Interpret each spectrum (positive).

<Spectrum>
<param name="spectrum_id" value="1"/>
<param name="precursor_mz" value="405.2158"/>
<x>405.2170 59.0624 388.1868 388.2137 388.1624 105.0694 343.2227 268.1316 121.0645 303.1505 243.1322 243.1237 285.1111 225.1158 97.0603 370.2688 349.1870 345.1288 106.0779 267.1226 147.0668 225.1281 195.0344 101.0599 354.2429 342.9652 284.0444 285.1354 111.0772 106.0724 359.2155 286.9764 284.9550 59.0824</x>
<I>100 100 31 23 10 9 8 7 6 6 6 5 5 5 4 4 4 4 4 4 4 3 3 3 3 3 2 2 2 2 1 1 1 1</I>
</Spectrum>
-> Ion formula probably C25H29N2O3+. Another ion of the same compound would help confirm this. RT = 0.9 min

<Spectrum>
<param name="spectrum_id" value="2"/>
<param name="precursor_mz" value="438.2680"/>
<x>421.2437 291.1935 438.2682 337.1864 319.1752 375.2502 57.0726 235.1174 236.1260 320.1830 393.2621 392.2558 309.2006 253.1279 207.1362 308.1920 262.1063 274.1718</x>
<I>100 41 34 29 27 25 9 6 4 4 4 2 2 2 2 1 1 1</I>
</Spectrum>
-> Likely formula C21H32N4O5 ([M+NH4]+, ion C21H36N5O5+). RT = 0.9 min.
Peaks: 235.1174 C11H15N4O2+; 319.1752 C16H23N4O3+ loss of C5H13NO2; 337.1864 C16H25N4O4+ loss of C5H11NO; 421.2437 C21H33N4O5+ loss of NH3; 438.2682 precursor
Structure candidates for C21H32N4O5 [M+NH4]+, most likely first: CC(C)(C)C(=O)Nc1cc(NC(=O)C(C)(C)C)c([N+](=O)[O-])cc1NC(=O)C(C)(C)C (in silico), p=20%; other, p=80%

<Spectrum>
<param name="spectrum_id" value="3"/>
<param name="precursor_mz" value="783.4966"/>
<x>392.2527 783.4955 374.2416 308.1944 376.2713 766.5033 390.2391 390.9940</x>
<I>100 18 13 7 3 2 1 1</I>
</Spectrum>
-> Ion formula probably C42H67N6O8+. Another ion of the same compound would help confirm this. RT = 0.9 min

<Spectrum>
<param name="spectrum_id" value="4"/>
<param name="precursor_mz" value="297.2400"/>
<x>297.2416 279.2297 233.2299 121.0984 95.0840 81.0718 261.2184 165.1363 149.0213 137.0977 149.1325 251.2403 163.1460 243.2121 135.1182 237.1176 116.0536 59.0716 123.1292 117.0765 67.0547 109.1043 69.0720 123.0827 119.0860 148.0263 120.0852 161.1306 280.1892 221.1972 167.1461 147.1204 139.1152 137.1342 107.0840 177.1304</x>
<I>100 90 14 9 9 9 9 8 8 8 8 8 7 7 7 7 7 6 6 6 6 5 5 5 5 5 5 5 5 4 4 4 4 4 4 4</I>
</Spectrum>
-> Composition C18H33O3+; not identified further. A better scan would help confirm this. RT = 0.9 min

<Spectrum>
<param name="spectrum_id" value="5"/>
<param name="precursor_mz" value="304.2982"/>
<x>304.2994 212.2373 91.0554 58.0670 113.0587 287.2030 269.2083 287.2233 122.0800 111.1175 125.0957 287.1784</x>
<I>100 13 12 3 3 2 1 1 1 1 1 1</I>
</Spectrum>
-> Composition C21H38N+; not identified further. A better scan would help confirm this. RT = 0.9 min

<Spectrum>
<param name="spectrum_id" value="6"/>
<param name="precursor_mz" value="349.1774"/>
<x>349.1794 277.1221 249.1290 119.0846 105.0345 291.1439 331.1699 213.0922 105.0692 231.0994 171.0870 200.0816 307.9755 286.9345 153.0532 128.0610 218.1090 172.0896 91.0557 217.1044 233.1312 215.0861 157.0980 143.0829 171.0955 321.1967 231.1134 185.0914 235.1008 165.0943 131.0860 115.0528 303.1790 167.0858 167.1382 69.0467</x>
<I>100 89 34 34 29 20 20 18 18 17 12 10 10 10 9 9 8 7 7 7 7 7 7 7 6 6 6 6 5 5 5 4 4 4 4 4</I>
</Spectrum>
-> Small ions: 131.0860 C10H11+, 105.0692 C8H9+. RT = 0.9 min

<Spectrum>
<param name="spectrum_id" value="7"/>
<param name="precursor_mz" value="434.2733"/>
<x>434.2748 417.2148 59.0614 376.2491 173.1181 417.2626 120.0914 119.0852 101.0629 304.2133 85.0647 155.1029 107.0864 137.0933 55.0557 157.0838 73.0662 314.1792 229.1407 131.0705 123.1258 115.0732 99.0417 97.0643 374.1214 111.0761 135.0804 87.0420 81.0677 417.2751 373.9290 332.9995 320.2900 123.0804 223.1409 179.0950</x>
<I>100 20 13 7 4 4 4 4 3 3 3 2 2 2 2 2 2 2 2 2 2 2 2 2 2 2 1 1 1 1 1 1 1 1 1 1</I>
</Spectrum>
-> Small ions: 173.1181 C9H17O3+, 119.0852 C9H11+, 107.0864 C8H11+, 59.0614 C2H7N2+. RT = 0.9 min

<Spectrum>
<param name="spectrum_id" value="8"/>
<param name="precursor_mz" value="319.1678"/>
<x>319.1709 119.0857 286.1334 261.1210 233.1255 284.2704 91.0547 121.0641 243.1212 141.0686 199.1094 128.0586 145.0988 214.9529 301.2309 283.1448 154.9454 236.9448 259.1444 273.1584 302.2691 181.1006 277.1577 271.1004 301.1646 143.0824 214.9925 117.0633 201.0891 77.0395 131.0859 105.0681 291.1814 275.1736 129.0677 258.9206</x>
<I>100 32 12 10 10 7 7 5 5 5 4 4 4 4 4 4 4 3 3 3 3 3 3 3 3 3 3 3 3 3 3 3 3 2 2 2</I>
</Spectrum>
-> Ion formula probably C22H23O2+. RT = 0.9 min

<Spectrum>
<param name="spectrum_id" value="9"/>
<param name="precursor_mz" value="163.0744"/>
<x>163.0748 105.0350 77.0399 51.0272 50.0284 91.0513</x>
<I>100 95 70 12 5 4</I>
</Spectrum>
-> Ion formula probably C10H11O2+. The call may need more than this one scan. RT = 1.0 min

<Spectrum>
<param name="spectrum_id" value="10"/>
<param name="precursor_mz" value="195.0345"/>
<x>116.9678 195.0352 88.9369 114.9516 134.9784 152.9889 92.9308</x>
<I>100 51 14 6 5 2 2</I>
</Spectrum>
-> Likely inorganic or metal-containing ion. RT = 1.0 min

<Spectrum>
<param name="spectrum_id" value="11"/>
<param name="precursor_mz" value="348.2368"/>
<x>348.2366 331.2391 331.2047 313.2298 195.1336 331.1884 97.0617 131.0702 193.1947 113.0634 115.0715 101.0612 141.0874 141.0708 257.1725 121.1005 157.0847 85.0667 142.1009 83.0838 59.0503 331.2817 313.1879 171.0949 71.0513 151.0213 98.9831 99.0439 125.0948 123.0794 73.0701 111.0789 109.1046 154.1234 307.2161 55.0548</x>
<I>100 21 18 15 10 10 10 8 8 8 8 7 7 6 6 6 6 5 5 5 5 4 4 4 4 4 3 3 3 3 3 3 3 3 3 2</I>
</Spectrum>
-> Small ions: 154.1234 C9H16NO+, 141.0708 C11H9+, 121.1005 C9H13+, 55.0548 C4H7+. RT = 1.0 min

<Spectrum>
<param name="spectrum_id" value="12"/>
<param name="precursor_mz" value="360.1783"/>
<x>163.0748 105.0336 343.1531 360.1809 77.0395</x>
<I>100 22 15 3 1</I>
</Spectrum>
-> [M+NH4]+ of C20H22O5; a weak lead is Di(propylene glycol) dibenzoate, CC(COCC(C)OC(=O)c1ccccc1)OC(=O)c1ccccc1 or something close to it. RT = 1.0 min.
Peaks: 105.0336 C7H5O+; 163.0748 C10H11O2+ loss of C10H15NO3; 343.1531 C20H23O5+ loss of NH3; 360.1809 precursor
Structure candidates for C20H22O5 [M+NH4]+, most likely first: Di(propylene glycol) dibenzoate, CC(COCC(C)OC(=O)c1ccccc1)OC(=O)c1ccccc1, p=40%; 3-(3-benzoyloxypropoxy)propyl benzoate, O=C(OCCCOCCCOC(=O)c1ccccc1)c1ccccc1, p=8%; 2-(2-benzoyloxypropoxy)propyl benzoate, CC(COC(=O)c1ccccc1)OCC(C)OC(=O)c1ccccc1, p=4%; 2-(1-benzoyloxypropan-2-yloxy)propyl benzoate, CC(COC(=O)c1ccccc1)OC(C)COC(=O)c1ccccc1, p=3%; other, p=45%

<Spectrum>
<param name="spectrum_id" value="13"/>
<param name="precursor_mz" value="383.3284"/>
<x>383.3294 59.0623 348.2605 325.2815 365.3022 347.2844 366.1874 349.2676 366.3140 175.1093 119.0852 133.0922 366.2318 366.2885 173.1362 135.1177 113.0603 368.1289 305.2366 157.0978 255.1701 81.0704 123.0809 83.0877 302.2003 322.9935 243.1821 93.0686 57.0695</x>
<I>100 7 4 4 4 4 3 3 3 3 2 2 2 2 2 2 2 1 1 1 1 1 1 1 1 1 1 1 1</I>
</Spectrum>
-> Small ions: 135.1177 C10H15+, 123.0809 C8H11O+, 119.0852 C9H11+, 113.0603 C6H9O2+, 81.0704 C6H9+, 57.0695 C4H9+. RT = 1.0 min

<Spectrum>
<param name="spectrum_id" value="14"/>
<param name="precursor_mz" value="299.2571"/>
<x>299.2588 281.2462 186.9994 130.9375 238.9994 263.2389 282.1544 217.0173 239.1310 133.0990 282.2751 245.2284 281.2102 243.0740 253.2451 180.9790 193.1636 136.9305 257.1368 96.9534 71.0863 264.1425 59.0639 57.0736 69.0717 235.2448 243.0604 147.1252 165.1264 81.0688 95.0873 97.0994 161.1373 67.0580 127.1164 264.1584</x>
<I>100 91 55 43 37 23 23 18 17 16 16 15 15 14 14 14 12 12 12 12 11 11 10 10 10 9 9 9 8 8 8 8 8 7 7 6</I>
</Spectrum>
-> Composition C18H35O3+; not identified further. RT = 1.0 min

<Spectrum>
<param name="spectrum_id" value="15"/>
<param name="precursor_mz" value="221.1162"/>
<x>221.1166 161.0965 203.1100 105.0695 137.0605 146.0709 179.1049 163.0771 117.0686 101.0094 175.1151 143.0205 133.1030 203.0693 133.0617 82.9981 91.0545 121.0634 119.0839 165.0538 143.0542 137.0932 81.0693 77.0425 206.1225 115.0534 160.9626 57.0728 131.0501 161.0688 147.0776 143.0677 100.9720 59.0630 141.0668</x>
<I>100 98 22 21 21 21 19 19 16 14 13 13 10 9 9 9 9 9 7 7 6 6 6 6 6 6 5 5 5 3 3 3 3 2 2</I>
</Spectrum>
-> Ion formula probably C13H17O3+. The call may need more than this one scan. RT = 1.1 min

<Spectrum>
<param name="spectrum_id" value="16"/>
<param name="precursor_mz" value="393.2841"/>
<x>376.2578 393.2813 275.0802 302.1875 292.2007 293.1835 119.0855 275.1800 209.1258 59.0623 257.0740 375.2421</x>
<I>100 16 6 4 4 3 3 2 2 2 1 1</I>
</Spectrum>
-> Tentatively CC(C)(C)C(=O)Nc1cc(NC(=O)C(C)(C)C)cc(NC(=O)C(C)(C)C)c1 (C21H33N3O3, [M+NH4]+). Class: Benzene and substituted derivatives. RT = 1.1 min.
Peaks: 376.2578 C21H34N3O3+ loss of NH3; 393.2813 precursor
Structure candidates for C21H33N3O3 [M+NH4]+, most likely first: CC(C)(C)C(=O)Nc1cc(NC(=O)C(C)(C)C)cc(NC(=O)C(C)(C)C)c1, p=59%; other, p=41%

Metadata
Organism: Mus musculus
Run details: health: diabetic; method: positive ion mode; genotype: db/db diabetic; material: Plasma
Project: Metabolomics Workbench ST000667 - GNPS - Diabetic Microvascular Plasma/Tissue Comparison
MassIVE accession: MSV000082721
